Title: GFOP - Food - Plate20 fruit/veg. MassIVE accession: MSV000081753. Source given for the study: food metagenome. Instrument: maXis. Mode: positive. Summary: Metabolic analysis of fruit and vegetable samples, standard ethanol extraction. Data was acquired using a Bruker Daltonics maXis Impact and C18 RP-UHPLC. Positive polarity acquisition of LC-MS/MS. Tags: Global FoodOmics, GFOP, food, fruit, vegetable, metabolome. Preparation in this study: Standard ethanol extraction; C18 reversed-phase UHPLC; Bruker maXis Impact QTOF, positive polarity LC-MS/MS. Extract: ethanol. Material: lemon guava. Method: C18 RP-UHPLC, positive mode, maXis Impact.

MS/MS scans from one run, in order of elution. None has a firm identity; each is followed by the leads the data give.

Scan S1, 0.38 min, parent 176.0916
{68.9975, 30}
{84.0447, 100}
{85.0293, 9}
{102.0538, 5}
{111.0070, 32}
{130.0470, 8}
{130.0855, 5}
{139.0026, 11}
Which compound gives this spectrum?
Tentatively Poly(gamma-ethyl L-glutamate), CCOC(=O)CCC(N)C(=O)O (C7H13NO4, [M+H]+). Likely class: Carboxylic acids and derivatives.
Possible structures for C7H13NO4 [M+H]+ (probability): 68% Poly(gamma-ethyl L-glutamate), CCOC(=O)CCC(N)C(=O)O; 5% 4-amino-5-ethoxy-5-oxopentanoic acid, CCOC(=O)C(N)CCC(=O)O; 27% other
Assigned peaks: 130.0855: C6H12NO2+ loss of CH2O2; 102.0538: C4H8NO2+ loss of C3H6O2; 85.0293: C4H5O2+ loss of C3H9NO2; 84.0447: C4H6NO+ loss of C3H8O3; 68.9975: C3HO2+

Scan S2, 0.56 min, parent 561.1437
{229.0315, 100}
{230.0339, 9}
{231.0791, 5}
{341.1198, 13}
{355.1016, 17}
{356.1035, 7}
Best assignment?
Tentative formulas, best first: C17H30N4O15P+ (score 0.11, explains 100%).

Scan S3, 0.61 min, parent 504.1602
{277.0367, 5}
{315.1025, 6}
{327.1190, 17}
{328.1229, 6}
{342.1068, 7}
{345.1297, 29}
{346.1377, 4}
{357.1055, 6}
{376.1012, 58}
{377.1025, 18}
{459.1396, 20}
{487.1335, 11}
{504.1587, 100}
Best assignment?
Mass differences fit NH3 to 487.1335, CH3NO to 459.1396, C6H10O5 to 342.1068. Tentative formulas, best first: C23H26N3O10+ (score 0.47, explains 100%).

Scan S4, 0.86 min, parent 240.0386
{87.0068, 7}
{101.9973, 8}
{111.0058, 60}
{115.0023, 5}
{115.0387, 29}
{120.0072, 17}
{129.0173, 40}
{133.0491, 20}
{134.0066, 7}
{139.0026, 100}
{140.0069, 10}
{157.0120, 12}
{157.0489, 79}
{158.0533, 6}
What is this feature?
Fragments with one fitting formula: 115.0023 C4H3O4+, 87.0068 C3H3O3+.

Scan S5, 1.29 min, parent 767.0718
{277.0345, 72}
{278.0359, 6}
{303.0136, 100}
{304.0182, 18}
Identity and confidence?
Best ion formula, uncertain: C34H23O21+. Likely class: Tannins.
Possible structures for C34H24O22 [M+H-H2O]+ (probability): 25% Pedunculagin, O=C1OCC2OC(O)C3OC(=O)c4cc(O)c(O)c(O)c4-c4c(cc(O)c(O)c4O)C(=O)OC3C2OC(=O)c2cc(O)c(O)c(O)c2-c2c1cc(O)c(O)c2O; 75% other
Assigned peaks: 277.0345: C13H9O7+

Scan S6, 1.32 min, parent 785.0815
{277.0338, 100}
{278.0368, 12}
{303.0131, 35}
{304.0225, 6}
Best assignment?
Ion C34H25O22+, likely [M+H]+ of C34H24O22; structure open. Likely class: Tannins.
Possible structures for C34H24O22 [M+H]+ (probability): 30% Pedunculagin, O=C1OCC2OC(O)C3OC(=O)c4cc(O)c(O)c(O)c4-c4c(cc(O)c(O)c4O)C(=O)OC3C2OC(=O)c2cc(O)c(O)c(O)c2-c2c1cc(O)c(O)c2O; 70% other
Assigned peaks: 277.0338: C13H9O7+

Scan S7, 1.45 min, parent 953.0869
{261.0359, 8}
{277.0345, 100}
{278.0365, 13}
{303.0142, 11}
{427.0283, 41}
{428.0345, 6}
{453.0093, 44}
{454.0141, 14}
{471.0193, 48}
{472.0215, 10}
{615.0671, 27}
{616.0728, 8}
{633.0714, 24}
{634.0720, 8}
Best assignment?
[M+H]+ of C41H28O27; a weak lead is O=C(O)c1cc(O)c(O)c(O)c1Oc1cc2c(c(O)c1O)-c1c(cc(O)c(O)c1O)C(=O)OCC1OC(O)C3OC(=O)c4cc(O)c(O)c(O)c4-c4c(cc(O)c(O)c4O)C(=O)OC3C1OC2=O or something close to it. Likely class: Tannins.
Assigned peaks: 633.0714: C27H21O18+; 471.0193: C21H11O13+; 427.0283: C20H11O11+; 277.0345: C13H9O7+

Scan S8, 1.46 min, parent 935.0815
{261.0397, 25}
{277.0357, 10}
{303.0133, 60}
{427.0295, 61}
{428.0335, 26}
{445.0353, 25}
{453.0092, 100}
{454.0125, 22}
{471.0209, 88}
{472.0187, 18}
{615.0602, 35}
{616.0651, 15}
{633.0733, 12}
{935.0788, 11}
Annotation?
Ion C41H27O26+, likely [M+H]+ of C41H26O26; structure open. Likely class: Tannins.
Assigned peaks: 935.0788: C41H27O26+ precursor; 615.0602: C27H19O17+; 427.0295: C20H11O11+; 261.0397: C13H9O6+

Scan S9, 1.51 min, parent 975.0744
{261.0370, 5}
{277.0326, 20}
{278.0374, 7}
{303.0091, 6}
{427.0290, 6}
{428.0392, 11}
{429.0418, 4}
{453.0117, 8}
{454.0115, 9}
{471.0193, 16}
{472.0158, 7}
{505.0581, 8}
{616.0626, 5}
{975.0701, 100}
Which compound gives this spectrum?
Ion C41H28NaO27+, likely [M+Na]+ of C41H28O27; structure open. Likely class: Tannins.
Possible structures for C41H28O27 [M+Na]+ (probability): 7% O=CC1OC(=O)c2cc(O)c(O)c(O)c2-c2c(cc(O)c(O)c2O)C(=O)OC1C1OC(=O)c2cc(O)c(O)c(O)c2-c2c(cc(Oc3c(C(=O)O)cc(O)c(O)c3O)c(O)c2O)C(=O)OCC1O; 5% O=CC1OC(=O)c2cc(O)c(O)c(O)c2-c2c(cc(O)c(O)c2O)C(=O)OC1C1OC(=O)c2cc(O)c(O)c(O)c2-c2c(cc(O)c(Oc3c(C(=O)O)cc(O)c(O)c3O)c2O)C(=O)OCC1O; 4% O=C(O)c1cc(O)c(O)c(O)c1Oc1cc2c(c(O)c1O)-c1c(cc(O)c(O)c1O)C(=O)OCC1OC(O)C3OC(=O)c4cc(O)c(O)c(O)c4-c4c(cc(O)c(O)c4O)C(=O)OC3C1OC2=O; 4% O=COc1cc(O)c(O)c(O)c1Oc1cc2c(c(O)c1O)-c1c(cc(O)c(O)c1O)C(=O)OC1C(COC2=O)OC(O)C2OC(=O)c3cc(O)c(O)c(O)c3-c3c(cc(O)c(O)c3O)C(=O)OC21; 4% O=C(O)c1cc(O)c(O)c(O)c1Oc1cc2c(c(O)c1O)-c1c(cc(O)c(O)c1O)C(=O)OC1C(COC2=O)OC(O)C2OC(=O)c3cc(O)c(O)c(O)c3-c3c(cc(O)c(O)c3O)C(=O)OC21; 76% other
Assigned peaks: 975.0701: C41H28NaO27+ precursor; 303.0091: C12H8NaO8+

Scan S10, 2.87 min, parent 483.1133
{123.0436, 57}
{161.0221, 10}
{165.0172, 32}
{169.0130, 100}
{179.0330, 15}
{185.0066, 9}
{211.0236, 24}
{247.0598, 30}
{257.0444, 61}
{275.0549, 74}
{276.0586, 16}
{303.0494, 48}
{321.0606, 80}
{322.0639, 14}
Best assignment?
[M+H]+ of C21H22O13; a weak lead is O=C1c2c(cc(O)c(OC3OC(CO)C(O)C(O)C3O)c2O)OC(c2ccc(O)c(O)c2)C1O or something close to it. Likely class: Flavonoids.
Assigned peaks: 321.0606: C15H13O8+; 303.0494: C15H11O7+; 275.0549: C14H11O6+; 257.0444: C14H9O5+; 247.0598: C13H11O5+; 211.0236: C9H7O6+; 185.0066: C7H5O6+; 179.0330: C9H7O4+; 169.0130: C7H5O5+; 165.0172: C8H5O4+; 161.0221: C9H5O3+; 123.0436: C7H7O2+

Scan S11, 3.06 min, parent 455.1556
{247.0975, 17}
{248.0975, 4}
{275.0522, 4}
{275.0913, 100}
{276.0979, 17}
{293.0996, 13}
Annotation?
Mass differences fit C6H10O5 to 293.0996, C6H12O6 to 275.0913.

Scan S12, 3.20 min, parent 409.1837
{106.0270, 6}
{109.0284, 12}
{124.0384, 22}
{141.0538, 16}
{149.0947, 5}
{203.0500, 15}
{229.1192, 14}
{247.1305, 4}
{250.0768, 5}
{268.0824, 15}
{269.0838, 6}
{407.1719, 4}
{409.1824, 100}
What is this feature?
Ion C19H30NaO8+, likely [M+Na]+ of C19H30O8; structure open. A better scan would help confirm this.
Possible structures for C19H30O8 [M+Na]+ (probability): 6% Citroside A, CC(=O)C=C=C1C(C)(C)CC(O)CC1(C)OC1OC(CO)C(O)C(O)C1O; 4% CC(=O)C=C(O)C1=C(C)CC(OC2OC(CO)C(O)C(O)C2O)CC1(C)C; 90% other
Assigned peaks: 409.1824: C19H30NaO8+ precursor; 247.1305: C13H20NaO3+; 229.1192: C13H18NaO2+; 149.0947: C10H13O+; 141.0538: C7H9O3+; 109.0284: C6H5O2+

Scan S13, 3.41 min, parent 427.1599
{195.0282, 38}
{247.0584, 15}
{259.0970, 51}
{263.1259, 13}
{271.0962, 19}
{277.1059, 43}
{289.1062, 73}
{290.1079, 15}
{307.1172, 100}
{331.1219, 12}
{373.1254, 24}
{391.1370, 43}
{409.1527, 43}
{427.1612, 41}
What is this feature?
Ion C20H27O10+, likely [M+H]+ of C20H26O10; structure open.
Assigned peaks: 427.1612: C20H27O10+ precursor; 391.1370: C20H23O8+ loss of 2 H2O; 373.1254: C20H21O7+ loss of 3 H2O; 307.1172: C16H19O6+; 289.1062: C16H17O5+; 277.1059: C15H17O5+; 263.1259: C15H19O4+; 259.0970: C15H15O4+; 247.0584: C13H11O5+; 195.0282: C9H7O5+

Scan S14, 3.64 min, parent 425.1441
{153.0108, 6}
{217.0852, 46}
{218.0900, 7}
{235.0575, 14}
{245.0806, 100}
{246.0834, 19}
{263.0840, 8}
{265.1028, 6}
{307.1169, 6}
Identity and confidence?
Ion C20H25O10+, likely [M+H]+ of C20H24O10; structure open.
Assigned peaks: 307.1169: C16H19O6+; 245.0806: C14H13O4+; 217.0852: C13H13O3+

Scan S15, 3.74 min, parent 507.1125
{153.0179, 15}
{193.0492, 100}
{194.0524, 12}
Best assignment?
[M+H]+ of C23H22O13; a weak lead is Cc1cc(=O)c2c(O)cc(OC3OC(COC(=O)c4cc(O)c(O)c(O)c4)C(O)C(O)C3O)cc2o1 or something close to it. Likely class: Organooxygen compounds.
Possible structures for C23H22O13 [M+H]+ (probability): 56% Cc1cc(=O)c2c(O)cc(OC3OC(COC(=O)c4cc(O)c(O)c(O)c4)C(O)C(O)C3O)cc2o1; 5% COc1cc2ccc(=O)oc2cc1OC1OC(COC(=O)c2cc(O)c(O)c(O)c2)C(O)C(O)C1O; 39% other
Assigned peaks: 193.0492: C10H9O4+; 153.0179: C7H5O4+

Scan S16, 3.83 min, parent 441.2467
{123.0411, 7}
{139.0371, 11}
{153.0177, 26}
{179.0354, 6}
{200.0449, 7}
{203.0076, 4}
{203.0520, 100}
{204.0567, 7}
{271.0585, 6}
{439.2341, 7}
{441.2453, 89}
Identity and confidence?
Best ion formula, uncertain: C21H38NaO8+. This spectrum alone may not be enough to confirm it.
Assigned peaks: 441.2453: C21H38NaO8+ precursor; 203.0520: C6H12NaO6+; 153.0177: C7H5O4+; 139.0371: C5H8NaO3+; 123.0411: C5H8NaO2+

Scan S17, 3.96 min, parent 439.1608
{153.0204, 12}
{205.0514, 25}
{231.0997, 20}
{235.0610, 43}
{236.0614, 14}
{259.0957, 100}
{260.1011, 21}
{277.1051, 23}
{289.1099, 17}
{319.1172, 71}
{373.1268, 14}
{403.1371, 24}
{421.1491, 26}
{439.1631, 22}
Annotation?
Mass differences fit H2O to 421.1491, 2 H2O to 403.1371, C6H10O5 to 277.1051, C6H12O6 to 259.0957. Tentative formulas, best first: C15H28N4O9P+ (score 0.09, explains 100%).

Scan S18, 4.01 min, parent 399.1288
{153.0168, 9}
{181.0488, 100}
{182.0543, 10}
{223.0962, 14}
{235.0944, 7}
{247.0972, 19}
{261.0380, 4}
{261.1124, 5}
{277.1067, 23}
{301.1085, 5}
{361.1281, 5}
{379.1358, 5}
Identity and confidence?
Best ion formula, uncertain: C18H23O10+.
Assigned peaks: 301.1085: C17H17O5+ loss of CH6O5; 277.1067: C15H17O5+; 261.1124: C15H17O4+; 247.0972: C14H15O4+; 235.0944: C13H15O4+; 223.0962: C12H15O4+; 181.0488: C9H9O4+; 153.0168: C7H5O4+

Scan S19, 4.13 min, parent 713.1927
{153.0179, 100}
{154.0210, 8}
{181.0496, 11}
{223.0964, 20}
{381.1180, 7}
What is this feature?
Best ion formula, uncertain: C31H37O19+.
Assigned peaks: 381.1180: C18H21O9+; 223.0964: C12H15O4+; 181.0496: C9H9O4+; 153.0179: C7H5O4+

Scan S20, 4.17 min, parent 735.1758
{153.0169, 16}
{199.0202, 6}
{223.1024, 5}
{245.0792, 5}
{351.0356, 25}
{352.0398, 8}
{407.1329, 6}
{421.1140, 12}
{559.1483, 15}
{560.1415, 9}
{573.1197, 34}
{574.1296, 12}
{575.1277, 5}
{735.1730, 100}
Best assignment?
Best ion formula, uncertain: C31H36NaO19+.
Assigned peaks: 735.1730: C31H36NaO19+ precursor; 573.1197: C25H26NaO14+; 421.1140: C20H21O10+; 351.0356: C15H11O10+; 199.0202: C6H8NaO6+; 153.0169: C7H5O4+

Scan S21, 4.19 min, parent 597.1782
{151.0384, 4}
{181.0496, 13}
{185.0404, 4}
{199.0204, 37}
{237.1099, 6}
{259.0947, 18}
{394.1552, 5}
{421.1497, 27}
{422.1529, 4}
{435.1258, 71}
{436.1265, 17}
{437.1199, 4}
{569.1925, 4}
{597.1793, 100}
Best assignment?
Ion C25H34NaO15+, likely [M+Na]+ of C25H34O15; structure open.
Assigned peaks: 597.1793: C25H34NaO15+ precursor; 435.1258: C19H24NaO10+; 421.1497: C21H25O9+; 199.0204: C6H8NaO6+; 185.0404: C6H10NaO5+; 181.0496: C9H9O4+; 151.0384: C8H7O3+

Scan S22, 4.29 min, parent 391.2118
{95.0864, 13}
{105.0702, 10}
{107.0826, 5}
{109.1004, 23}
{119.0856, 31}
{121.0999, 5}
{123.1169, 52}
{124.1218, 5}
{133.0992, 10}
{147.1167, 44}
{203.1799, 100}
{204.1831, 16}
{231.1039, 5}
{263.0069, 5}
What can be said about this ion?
Best ion formula, uncertain: C22H31O6+.
Assigned peaks: 203.1799: C15H23+; 147.1167: C11H15+; 123.1169: C9H15+; 121.0999: C9H13+; 119.0856: C9H11+; 109.1004: C8H13+; 105.0702: C8H9+; 95.0864: C7H11+

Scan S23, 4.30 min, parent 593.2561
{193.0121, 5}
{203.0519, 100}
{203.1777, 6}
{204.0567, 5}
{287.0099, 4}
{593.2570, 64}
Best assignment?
Best ion formula, uncertain: C28H42NaO12+.
Assigned peaks: 593.2570: C28H42NaO12+ precursor; 203.0519: C6H12NaO6+; 193.0121: C9H5O5+

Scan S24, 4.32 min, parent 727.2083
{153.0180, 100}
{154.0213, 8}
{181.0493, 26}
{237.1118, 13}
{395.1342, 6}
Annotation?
Best ion formula, uncertain: C32H39O19+.
Assigned peaks: 395.1342: C19H23O9+; 237.1118: C13H17O4+; 181.0493: C9H9O4+; 153.0180: C7H5O4+

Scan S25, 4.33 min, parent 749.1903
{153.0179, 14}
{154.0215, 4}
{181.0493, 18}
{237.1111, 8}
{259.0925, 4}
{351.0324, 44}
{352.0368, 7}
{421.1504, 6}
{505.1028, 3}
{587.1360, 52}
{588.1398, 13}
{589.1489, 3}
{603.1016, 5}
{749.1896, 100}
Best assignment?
Best ion formula, uncertain: C32H38NaO19+.
Assigned peaks: 749.1896: C32H38NaO19+ precursor; 589.1489: C26H30NaO14+; 587.1360: C26H28NaO14+; 421.1504: C21H25O9+; 259.0925: C13H16NaO4+; 237.1111: C13H17O4+; 181.0493: C9H9O4+; 153.0179: C7H5O4+

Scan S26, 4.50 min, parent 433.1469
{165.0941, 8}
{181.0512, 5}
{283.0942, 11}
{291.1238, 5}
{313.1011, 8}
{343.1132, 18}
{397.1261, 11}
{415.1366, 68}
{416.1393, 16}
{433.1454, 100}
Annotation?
Best ion formula, uncertain: C20H26NaO9+.
Assigned peaks: 433.1454: C20H26NaO9+ precursor; 415.1366: C20H24NaO8+ loss of H2O; 343.1132: C17H20NaO6+ loss of C3H6O3; 291.1238: C16H19O5+

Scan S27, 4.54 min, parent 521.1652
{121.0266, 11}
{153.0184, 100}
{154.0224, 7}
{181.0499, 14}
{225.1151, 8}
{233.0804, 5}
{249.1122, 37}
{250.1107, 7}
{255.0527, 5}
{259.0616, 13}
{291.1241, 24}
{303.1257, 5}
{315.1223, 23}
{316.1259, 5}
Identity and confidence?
Best ion formula, uncertain: C25H29O12+.
Assigned peaks: 315.1223: C18H19O5+; 291.1241: C16H19O5+; 249.1122: C14H17O4+; 233.0804: C13H13O4+; 181.0499: C9H9O4+; 153.0184: C7H5O4+

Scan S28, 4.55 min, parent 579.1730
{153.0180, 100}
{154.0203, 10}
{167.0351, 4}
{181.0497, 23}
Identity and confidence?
Best ion formula, uncertain: C27H31O14+.
Assigned peaks: 181.0497: C9H9O4+; 153.0180: C7H5O4+

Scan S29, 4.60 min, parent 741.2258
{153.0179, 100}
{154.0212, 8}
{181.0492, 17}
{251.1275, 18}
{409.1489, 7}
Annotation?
Best ion formula, uncertain: C33H41O19+.
Assigned peaks: 409.1489: C20H25O9+; 251.1275: C14H19O4+; 181.0492: C9H9O4+; 153.0179: C7H5O4+
